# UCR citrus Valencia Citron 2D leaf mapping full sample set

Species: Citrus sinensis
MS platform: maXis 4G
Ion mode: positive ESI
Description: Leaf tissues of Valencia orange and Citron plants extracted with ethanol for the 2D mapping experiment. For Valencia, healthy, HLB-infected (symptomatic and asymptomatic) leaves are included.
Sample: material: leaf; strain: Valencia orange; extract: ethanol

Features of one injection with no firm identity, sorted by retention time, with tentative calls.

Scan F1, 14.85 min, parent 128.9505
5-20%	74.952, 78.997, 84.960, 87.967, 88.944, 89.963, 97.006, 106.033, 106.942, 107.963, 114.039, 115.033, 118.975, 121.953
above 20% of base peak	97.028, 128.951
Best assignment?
C2H3Cl2O2+; most likely C2H2Cl2O2 as [M+H]+. No structure assigned.

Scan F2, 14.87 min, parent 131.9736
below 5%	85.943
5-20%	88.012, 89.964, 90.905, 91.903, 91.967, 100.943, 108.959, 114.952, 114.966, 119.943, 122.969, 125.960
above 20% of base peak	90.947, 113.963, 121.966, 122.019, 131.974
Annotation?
Likely inorganic or metal-containing ion. Estimated probability 0.80.

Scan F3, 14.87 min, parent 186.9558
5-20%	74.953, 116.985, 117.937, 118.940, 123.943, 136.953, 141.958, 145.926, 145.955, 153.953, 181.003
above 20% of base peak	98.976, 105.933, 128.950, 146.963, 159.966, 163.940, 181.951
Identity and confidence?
Likely inorganic or metal-containing ion. A better scan would help confirm this. Estimated probability 0.78.

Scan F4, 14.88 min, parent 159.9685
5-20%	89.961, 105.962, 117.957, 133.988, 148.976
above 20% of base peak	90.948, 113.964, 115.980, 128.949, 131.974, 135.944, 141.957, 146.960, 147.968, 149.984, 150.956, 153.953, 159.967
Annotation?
Likely inorganic or metal-containing ion. Estimated probability 0.80.

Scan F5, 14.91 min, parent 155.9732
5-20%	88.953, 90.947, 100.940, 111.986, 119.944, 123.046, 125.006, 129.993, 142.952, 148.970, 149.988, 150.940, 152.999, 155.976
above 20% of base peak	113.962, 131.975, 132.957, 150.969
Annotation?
Likely inorganic or metal-containing ion. Estimated probability 0.80.

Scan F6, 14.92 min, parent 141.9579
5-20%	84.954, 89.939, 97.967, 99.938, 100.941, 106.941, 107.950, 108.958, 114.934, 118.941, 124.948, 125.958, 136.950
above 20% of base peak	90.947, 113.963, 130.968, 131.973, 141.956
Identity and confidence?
Likely inorganic or metal-containing ion. Estimated probability 0.80.

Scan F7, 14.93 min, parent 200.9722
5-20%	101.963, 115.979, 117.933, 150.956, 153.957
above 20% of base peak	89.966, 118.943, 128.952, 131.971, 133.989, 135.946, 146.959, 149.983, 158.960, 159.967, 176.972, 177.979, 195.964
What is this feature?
Reads as iron adduct ion (FeC6H6N2ONa+). Estimated probability 0.93.
